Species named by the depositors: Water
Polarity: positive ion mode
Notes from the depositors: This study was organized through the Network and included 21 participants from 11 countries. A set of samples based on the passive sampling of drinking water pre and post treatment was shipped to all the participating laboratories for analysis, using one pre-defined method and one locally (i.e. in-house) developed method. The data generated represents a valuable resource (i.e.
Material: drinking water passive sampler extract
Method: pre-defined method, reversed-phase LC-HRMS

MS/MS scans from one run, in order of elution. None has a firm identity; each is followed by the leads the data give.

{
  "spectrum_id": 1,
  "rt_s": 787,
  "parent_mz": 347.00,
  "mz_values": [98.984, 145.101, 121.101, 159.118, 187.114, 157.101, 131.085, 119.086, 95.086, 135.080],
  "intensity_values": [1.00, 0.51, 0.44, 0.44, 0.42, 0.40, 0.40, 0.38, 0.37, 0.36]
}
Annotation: By mass alone: 121.101 C9H13+, 119.086 C9H11+, 95.086 C7H11+. No confident formula. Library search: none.

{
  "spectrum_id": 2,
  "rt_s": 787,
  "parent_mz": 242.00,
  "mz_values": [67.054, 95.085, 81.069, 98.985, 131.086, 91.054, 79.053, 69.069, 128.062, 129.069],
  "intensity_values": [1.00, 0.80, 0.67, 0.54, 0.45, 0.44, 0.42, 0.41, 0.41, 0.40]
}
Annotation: No confident formula. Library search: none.

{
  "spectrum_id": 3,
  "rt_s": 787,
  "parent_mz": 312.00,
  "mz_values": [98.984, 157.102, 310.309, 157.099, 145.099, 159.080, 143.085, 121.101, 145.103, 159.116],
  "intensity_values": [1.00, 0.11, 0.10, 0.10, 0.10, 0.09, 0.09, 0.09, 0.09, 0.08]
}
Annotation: No confident formula. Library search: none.

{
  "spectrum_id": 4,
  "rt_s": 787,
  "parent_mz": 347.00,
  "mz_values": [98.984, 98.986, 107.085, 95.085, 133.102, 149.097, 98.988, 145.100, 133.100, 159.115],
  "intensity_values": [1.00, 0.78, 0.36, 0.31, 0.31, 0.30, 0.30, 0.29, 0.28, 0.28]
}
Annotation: No confident formula. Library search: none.

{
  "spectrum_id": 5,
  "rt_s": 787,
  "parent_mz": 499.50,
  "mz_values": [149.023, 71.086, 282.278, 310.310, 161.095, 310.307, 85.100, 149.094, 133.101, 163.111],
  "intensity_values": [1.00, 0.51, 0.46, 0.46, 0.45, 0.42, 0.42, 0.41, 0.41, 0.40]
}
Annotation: By mass alone: 149.023 C8H5O3+, 71.086 C5H11+. No confident formula. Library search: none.

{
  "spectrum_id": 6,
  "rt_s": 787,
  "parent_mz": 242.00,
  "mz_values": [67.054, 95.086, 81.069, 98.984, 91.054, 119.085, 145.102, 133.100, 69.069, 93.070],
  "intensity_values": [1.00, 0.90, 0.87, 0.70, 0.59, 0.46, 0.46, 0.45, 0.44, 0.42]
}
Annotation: No confident formula. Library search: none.

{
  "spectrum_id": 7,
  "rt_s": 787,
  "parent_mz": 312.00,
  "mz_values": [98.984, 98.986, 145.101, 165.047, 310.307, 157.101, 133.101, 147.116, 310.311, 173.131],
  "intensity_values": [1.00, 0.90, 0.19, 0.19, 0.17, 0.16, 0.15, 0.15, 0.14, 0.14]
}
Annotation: No confident formula. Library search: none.

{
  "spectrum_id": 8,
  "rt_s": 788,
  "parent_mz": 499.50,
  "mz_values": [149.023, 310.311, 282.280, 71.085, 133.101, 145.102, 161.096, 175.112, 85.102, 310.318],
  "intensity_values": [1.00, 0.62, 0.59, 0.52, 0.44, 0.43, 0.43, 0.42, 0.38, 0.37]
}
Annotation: No confident formula. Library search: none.

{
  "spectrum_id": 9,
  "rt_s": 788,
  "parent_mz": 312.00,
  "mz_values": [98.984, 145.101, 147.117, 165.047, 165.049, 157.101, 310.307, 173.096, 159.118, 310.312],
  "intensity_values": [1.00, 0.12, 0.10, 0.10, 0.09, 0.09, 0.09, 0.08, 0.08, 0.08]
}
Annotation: No confident formula. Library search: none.

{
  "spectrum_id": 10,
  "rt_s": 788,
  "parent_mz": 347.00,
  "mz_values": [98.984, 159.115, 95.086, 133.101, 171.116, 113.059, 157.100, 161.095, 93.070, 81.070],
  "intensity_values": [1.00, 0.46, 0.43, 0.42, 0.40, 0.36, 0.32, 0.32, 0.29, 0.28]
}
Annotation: By mass alone: 113.059 C6H9O2+, 95.086 C7H11+, 93.070 C7H9+, 81.070 C6H9+. No confident formula. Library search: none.

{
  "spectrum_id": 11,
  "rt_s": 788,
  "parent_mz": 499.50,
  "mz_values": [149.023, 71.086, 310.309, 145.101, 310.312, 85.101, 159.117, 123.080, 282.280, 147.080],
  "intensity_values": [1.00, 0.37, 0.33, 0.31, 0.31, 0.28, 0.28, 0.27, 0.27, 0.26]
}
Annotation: By mass alone: 149.023 C8H5O3+, 85.101 C6H13+, 71.086 C5H11+. No confident formula. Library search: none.

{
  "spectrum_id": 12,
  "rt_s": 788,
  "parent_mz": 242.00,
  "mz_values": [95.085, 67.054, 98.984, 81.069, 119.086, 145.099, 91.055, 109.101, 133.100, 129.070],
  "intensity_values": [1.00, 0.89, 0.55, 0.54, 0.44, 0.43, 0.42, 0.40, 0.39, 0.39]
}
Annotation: No confident formula. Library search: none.

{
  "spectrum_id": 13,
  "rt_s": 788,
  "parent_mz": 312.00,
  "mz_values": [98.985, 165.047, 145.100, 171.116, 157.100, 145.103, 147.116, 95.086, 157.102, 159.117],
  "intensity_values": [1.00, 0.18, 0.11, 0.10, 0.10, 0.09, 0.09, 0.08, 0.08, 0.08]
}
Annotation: By mass alone: 95.086 C7H11+. No confident formula. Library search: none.

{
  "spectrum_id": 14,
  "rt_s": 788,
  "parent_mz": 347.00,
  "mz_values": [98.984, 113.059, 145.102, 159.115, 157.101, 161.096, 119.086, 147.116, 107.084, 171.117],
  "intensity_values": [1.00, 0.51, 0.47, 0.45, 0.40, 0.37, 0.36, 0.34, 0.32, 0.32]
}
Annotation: By mass alone: 119.086 C9H11+, 113.059 C6H9O2+. No confident formula. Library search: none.

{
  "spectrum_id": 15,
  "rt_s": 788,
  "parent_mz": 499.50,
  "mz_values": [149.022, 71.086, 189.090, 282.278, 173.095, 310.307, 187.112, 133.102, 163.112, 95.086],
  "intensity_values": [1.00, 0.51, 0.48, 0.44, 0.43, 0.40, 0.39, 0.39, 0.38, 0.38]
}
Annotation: By mass alone: 163.112 C11H15O+, 95.086 C7H11+, 71.086 C5H11+. No confident formula. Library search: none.

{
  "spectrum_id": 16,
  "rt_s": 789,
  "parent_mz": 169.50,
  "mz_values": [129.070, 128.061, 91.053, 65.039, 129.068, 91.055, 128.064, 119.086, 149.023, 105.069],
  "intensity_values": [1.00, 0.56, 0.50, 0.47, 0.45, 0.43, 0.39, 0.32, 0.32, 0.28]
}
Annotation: No confident formula. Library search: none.

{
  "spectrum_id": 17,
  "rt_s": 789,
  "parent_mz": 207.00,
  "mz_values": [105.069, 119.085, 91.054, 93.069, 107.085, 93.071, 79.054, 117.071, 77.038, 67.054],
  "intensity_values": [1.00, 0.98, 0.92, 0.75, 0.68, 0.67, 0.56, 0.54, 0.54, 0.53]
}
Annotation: No confident formula. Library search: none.

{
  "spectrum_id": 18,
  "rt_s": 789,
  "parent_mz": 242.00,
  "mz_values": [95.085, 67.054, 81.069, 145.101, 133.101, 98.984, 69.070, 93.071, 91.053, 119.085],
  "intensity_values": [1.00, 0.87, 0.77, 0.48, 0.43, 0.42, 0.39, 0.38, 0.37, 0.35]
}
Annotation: No confident formula. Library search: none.

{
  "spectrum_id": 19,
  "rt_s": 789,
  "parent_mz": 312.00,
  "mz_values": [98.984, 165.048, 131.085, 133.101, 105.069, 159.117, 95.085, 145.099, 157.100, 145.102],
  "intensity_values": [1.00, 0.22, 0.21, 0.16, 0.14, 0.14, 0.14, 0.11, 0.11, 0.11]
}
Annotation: No confident formula. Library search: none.

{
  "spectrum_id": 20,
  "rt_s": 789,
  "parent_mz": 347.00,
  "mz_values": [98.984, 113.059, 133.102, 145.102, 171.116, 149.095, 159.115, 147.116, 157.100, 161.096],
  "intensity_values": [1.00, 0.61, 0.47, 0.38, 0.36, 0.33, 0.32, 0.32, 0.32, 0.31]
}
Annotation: By mass alone: 113.059 C6H9O2+. No confident formula. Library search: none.

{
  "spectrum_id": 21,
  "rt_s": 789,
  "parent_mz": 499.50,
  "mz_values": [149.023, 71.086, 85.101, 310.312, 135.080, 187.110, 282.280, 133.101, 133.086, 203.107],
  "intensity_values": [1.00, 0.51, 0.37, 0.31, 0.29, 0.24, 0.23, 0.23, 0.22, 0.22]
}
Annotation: By mass alone: 149.023 C8H5O3+, 85.101 C6H13+, 71.086 C5H11+. No confident formula. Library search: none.

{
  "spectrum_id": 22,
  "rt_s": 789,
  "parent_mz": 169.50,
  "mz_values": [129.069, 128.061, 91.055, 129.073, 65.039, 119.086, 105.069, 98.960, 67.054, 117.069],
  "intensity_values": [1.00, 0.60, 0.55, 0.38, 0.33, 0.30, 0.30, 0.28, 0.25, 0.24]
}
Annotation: No confident formula. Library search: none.

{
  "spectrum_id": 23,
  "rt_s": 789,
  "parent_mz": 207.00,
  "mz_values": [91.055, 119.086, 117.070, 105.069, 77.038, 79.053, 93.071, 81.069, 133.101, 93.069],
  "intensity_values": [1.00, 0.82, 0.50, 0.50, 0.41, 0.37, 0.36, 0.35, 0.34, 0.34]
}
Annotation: No confident formula. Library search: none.

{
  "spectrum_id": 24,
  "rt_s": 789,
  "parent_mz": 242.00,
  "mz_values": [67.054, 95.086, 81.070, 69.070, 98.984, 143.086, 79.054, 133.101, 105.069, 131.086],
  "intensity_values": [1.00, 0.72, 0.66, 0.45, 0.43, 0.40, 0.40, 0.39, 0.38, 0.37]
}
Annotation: No confident formula. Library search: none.

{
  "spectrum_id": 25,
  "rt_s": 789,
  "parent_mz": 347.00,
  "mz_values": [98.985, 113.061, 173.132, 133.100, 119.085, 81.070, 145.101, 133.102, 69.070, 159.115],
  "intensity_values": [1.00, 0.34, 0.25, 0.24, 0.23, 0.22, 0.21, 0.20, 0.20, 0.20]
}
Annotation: By mass alone: 81.070 C6H9+, 69.070 C5H9+. No confident formula. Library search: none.

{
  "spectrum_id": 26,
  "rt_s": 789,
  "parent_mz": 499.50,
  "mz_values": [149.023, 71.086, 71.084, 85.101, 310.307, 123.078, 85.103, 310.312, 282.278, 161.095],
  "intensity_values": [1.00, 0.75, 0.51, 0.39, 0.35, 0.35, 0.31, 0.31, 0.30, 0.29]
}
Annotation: By mass alone: 149.023 C8H5O3+, 85.101 C6H13+, 71.086 C5H11+. No confident formula. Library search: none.

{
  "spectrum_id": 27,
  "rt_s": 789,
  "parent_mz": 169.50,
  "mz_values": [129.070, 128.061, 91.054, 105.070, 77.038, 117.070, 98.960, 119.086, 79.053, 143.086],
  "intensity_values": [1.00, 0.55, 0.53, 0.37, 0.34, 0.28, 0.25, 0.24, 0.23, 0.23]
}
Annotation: No confident formula. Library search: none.

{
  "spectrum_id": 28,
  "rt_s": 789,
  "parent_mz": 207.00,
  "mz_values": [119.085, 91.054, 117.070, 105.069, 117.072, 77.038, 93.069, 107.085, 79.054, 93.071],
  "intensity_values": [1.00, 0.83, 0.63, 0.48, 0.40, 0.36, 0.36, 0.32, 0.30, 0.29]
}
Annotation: No confident formula. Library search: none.

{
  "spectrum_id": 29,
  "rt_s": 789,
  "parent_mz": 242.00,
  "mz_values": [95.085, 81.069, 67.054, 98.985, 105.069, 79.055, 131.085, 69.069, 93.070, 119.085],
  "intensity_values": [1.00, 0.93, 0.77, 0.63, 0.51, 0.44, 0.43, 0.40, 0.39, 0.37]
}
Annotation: No confident formula. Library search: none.

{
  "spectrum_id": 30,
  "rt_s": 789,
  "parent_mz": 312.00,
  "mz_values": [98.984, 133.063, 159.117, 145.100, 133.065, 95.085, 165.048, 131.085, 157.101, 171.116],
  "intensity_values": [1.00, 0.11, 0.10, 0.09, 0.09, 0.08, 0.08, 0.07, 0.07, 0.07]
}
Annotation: No confident formula. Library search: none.

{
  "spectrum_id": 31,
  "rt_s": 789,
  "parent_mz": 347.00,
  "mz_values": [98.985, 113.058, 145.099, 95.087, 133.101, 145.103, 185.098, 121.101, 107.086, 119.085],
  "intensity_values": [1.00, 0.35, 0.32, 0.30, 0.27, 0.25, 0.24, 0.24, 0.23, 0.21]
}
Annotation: No confident formula. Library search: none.

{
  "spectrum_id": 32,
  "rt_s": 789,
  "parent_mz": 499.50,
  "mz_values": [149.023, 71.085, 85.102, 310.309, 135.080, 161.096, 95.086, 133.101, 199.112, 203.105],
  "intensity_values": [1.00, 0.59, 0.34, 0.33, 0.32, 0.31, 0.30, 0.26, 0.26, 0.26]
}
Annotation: By mass alone: 161.096 C11H13O+, 149.023 C8H5O3+, 95.086 C7H11+. No confident formula. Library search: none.

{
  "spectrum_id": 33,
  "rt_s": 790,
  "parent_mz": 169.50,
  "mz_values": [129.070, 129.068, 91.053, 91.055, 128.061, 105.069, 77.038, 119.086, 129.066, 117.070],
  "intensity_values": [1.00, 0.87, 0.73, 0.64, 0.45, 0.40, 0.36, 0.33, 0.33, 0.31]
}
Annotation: No confident formula. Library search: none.

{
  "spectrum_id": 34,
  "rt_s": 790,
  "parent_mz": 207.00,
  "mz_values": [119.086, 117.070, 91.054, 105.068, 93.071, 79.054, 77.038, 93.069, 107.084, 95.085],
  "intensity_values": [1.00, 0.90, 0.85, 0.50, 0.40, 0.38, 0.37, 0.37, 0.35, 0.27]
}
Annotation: No confident formula. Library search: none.
